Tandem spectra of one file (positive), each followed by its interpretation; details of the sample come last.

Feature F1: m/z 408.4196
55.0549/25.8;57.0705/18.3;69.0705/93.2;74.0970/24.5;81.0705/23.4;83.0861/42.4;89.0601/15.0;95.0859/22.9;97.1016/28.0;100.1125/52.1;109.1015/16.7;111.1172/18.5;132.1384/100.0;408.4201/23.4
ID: Tentative composition C27H54NO+. Confidence 0.51. Retention time: 12.0 min.

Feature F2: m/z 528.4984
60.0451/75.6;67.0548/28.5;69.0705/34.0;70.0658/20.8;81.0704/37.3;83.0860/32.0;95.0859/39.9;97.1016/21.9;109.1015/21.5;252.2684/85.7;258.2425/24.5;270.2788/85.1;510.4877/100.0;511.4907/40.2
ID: Ion C32H66NO4+, likely [M+H]+ of C32H65NO4; structure open. Likely class: Sphingolipids. Confidence 0.99. Retention time: 12.0 min.

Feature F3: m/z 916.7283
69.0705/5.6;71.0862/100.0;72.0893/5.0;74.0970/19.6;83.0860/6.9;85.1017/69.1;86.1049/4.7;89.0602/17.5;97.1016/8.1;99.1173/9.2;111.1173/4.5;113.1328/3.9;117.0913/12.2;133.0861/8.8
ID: By mass alone: 117.0913 C6H13O2+, 89.0602 C4H9O2+, 85.1017 C6H13+. Retention time: 12.0 min.

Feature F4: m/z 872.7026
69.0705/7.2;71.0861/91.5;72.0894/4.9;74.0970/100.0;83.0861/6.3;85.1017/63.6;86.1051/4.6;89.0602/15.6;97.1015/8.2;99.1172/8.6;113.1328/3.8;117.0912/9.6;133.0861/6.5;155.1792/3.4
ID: By mass alone: 117.0912 C6H13O2+, 89.0602 C4H9O2+, 85.1017 C6H13+. Retention time: 12.0 min.

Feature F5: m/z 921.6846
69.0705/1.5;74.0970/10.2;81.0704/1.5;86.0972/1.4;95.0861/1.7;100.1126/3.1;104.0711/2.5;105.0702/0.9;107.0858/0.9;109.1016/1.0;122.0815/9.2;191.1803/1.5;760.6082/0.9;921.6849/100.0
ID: By mass alone: 122.0815 C4H12NO3+, 104.0711 C4H10NO2+, 100.1126 C6H14N+. Retention time: 12.0 min.

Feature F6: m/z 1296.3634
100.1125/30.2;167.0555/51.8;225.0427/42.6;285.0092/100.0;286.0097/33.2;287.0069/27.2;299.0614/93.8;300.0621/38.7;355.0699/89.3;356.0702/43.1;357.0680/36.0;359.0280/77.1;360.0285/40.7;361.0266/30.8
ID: Reads as siloxane background ion. Confidence 0.95. Retention time: 12.0 min.

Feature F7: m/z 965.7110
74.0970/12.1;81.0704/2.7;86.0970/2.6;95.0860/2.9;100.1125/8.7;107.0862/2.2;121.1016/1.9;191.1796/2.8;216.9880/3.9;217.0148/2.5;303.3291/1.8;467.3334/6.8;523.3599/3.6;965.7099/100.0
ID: By mass alone: 100.1125 C6H14N+, 95.0860 C7H11+, 74.0970 C4H12N+. Retention time: 12.0 min.

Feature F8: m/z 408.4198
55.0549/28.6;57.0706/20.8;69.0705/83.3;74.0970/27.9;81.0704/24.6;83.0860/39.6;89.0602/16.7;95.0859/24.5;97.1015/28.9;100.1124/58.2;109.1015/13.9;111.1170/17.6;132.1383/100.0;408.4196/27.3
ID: Tentative composition C27H54NO+. Confidence 0.51. Retention time: 12.1 min.

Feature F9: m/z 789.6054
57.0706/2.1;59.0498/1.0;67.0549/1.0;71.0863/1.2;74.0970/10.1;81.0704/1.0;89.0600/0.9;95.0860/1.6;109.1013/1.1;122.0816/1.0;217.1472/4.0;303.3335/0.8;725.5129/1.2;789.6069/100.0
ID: By mass alone: 109.1013 C8H13+, 95.0860 C7H11+, 81.0704 C6H9+. Retention time: 12.1 min.

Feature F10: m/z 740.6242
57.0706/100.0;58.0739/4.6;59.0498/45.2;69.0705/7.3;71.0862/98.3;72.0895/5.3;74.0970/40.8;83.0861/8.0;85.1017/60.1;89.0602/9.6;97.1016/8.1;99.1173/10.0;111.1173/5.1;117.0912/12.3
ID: Tentative composition C40H86NO10+. Confidence 0.67. Retention time: 12.1 min.

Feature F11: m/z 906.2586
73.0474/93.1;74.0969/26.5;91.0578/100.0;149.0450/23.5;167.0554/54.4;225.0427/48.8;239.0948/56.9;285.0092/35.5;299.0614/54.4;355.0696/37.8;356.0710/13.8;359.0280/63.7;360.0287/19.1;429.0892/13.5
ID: Reads as siloxane background ion. Confidence 0.95. Retention time: 12.1 min.

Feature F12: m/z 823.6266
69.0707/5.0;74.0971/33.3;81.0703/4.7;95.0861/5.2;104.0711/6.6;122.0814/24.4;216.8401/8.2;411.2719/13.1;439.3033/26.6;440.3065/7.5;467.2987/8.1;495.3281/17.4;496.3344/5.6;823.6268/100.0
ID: By mass alone: 122.0814 C4H12NO3+, 104.0711 C4H10NO2+, 95.0861 C7H11+. Retention time: 12.1 min.

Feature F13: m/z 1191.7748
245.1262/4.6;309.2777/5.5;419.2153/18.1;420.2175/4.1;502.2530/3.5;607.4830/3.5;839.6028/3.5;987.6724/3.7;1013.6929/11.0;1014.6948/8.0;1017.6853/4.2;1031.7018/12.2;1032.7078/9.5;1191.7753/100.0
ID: Unassigned. Retention time: 12.1 min.

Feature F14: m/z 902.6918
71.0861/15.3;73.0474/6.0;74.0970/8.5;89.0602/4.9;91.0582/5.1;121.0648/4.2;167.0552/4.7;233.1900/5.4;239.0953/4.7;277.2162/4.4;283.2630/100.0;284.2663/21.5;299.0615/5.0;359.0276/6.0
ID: [M+NH4]+ of C50H92O12; a weak lead is CCCCCCCCCCCCCCCC(=O)OCCOCCOCCOCCOCCOCCOCCOCCOCCOCCOc1ccc(CCCCCCCC)cc1 or something close to it. Confidence 0.64. Retention time: 12.2 min.
Possible structures for C50H92O12 [M+NH4]+ (probability): 64% CCCCCCCCCCCCCCCC(=O)OCCOCCOCCOCCOCCOCCOCCOCCOCCOCCOc1ccc(CCCCCCCC)cc1 | 36% none of these

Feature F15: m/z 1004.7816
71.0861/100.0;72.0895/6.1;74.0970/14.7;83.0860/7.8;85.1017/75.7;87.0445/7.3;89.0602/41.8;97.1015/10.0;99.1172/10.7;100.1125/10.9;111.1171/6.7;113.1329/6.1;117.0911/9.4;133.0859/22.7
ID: By mass alone: 100.1125 C6H14N+, 89.0602 C4H9O2+, 85.1017 C6H13+. Retention time: 12.2 min.

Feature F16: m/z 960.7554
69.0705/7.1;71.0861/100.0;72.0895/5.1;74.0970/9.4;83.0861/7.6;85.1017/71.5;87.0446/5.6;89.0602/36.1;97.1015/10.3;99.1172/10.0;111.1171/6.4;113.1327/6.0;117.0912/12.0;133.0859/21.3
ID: By mass alone: 117.0912 C6H13O2+, 89.0602 C4H9O2+, 85.1017 C6H13+. Retention time: 12.2 min.

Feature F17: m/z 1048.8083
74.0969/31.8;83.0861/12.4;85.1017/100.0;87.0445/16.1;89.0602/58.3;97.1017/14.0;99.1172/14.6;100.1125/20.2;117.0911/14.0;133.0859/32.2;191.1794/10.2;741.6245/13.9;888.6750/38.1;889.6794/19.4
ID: By mass alone: 89.0602 C4H9O2+, 85.1017 C6H13+, 74.0969 C4H12N+. Retention time: 12.2 min.

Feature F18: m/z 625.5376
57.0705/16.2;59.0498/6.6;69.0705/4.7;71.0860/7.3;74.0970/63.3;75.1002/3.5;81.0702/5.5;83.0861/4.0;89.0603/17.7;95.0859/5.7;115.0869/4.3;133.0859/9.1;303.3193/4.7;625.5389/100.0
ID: By mass alone: 95.0859 C7H11+, 89.0603 C4H9O2+, 71.0860 C5H11+. Retention time: 12.2 min.

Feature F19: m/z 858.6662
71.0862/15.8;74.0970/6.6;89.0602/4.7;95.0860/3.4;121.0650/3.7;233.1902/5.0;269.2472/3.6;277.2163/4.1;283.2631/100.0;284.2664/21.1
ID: [M+NH4]+ of C48H88O11; probably CCCCCCCCCCCCCCCC(=O)OCCOCCOCCOCCOCCOCCOCCOCCOCCOc1ccc(CCCCCCCC)cc1 or a near isomer. Confidence 0.72. Retention time: 12.2 min.
Possible structures for C48H88O11 [M+NH4]+ (probability): 72% CCCCCCCCCCCCCCCC(=O)OCCOCCOCCOCCOCCOCCOCCOCCOCCOc1ccc(CCCCCCCC)cc1 | 28% none of these

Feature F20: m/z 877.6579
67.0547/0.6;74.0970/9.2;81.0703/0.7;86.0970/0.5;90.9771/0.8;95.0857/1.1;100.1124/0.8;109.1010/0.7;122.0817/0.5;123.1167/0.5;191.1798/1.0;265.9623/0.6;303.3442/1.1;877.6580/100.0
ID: By mass alone: 109.1010 C8H13+, 100.1124 C6H14N+, 95.0857 C7H11+. Retention time: 12.2 min.

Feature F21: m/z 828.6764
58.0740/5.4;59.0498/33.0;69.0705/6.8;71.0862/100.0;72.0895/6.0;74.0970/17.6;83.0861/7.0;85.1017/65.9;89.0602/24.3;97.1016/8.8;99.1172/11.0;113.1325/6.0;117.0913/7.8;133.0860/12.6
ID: By mass alone: 99.1172 C7H15+, 89.0602 C4H9O2+, 85.1017 C6H13+. Retention time: 12.2 min.

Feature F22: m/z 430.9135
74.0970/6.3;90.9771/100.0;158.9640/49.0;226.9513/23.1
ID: Probably not a sample metabolite as such: salt cluster ion, C6H6O12Na7+. Confidence 0.84. Retention time: 12.2 min.

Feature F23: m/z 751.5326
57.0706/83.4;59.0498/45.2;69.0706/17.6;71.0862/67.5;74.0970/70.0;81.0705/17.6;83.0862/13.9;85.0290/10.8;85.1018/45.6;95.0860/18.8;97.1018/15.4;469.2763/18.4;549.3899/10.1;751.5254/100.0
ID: By mass alone: 95.0860 C7H11+, 85.1018 C6H13+. Retention time: 12.2 min.

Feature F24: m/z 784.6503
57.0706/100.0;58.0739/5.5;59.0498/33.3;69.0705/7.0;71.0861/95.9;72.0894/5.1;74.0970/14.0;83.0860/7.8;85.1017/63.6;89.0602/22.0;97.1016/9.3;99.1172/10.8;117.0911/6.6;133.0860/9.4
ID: Tentative composition C42H90NO11+. Confidence 0.59. Retention time: 12.3 min.

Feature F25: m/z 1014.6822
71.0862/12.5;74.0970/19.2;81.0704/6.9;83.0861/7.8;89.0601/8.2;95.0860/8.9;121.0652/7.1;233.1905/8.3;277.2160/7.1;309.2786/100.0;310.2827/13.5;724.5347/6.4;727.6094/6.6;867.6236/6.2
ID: By mass alone: 95.0860 C7H11+, 89.0601 C4H9O2+, 74.0970 C4H12N+. Retention time: 12.3 min.

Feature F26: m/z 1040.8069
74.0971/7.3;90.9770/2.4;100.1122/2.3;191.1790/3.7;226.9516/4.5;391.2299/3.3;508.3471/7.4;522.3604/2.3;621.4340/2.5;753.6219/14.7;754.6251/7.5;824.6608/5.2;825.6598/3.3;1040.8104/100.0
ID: By mass alone: 100.1122 C6H14N+. Retention time: 12.3 min.

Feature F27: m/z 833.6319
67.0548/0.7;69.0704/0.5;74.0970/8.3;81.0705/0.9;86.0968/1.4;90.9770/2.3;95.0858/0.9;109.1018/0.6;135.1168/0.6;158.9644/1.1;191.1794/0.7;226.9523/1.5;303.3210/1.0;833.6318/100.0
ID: By mass alone: 95.0858 C7H11+, 86.0968 C5H12N+, 74.0970 C4H12N+. Retention time: 12.3 min.

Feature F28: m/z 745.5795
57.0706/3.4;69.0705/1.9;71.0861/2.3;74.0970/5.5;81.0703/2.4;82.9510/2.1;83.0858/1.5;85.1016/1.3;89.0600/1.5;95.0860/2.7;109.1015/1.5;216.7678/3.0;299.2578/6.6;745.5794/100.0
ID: By mass alone: 95.0860 C7H11+, 83.0858 C6H11+, 81.0703 C6H9+. Retention time: 12.3 min.

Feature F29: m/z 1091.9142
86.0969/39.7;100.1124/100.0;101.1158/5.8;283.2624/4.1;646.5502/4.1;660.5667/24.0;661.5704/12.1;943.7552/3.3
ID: By mass alone: 100.1124 C6H14N+, 86.0969 C5H12N+. Retention time: 12.3 min.

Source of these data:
Source given for the study: environmental samples
Instrument: Q Exactive HF
Preparation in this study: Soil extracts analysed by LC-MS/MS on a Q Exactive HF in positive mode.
Setting: forest
Method: positive mode LC-MS/MS, Q Exactive HF
Material: forest soil
Project: Tuebingen Forest Soil Meta-Metabolome
Accession: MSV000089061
